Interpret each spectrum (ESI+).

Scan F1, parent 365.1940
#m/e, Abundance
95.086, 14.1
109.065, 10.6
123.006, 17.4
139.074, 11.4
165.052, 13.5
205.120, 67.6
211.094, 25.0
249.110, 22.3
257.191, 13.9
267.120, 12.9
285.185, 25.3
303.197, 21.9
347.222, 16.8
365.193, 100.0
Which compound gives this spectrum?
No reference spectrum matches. Formula: undetermined. Small ions: 109.065 C7H9O+, 95.086 C7H11+. It comes off at 5.5 min.

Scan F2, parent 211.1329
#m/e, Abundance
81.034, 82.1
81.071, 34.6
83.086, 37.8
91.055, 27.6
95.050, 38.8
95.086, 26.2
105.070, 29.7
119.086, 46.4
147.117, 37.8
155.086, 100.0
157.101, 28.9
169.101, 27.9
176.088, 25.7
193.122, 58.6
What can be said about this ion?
The ion is C12H19O3+. It comes off at 5.5 min.
Annotated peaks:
- 81.034 C5H5O+
- 81.071 C6H9+
- 83.086 C6H11+
- 91.055 C7H7+
- 95.050 C6H7O+
- 95.086 C7H11+
- 105.070 C8H9+
- 119.086 C9H11+ (C3H8O3 lost)
- 147.117 C11H15+ (CH2O2 + H2O lost)
- 157.101 C12H13+ (3 H2O lost)
- 193.122 C12H17O2+ (H2O lost)

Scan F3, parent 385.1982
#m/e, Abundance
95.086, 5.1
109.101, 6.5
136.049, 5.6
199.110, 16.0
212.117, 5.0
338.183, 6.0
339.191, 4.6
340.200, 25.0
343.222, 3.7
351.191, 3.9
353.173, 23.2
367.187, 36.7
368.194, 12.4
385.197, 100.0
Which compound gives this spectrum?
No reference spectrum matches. Formula: undetermined. Precursor loses H2O to 367.187, CH4O to 353.173. Small ions: 109.101 C8H13+, 95.086 C7H11+. It comes off at 5.5 min.

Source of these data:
Acquired on: Q Exactive
This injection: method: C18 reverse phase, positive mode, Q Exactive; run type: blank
Study: ONR Primary - Stool and Plasma
Tags: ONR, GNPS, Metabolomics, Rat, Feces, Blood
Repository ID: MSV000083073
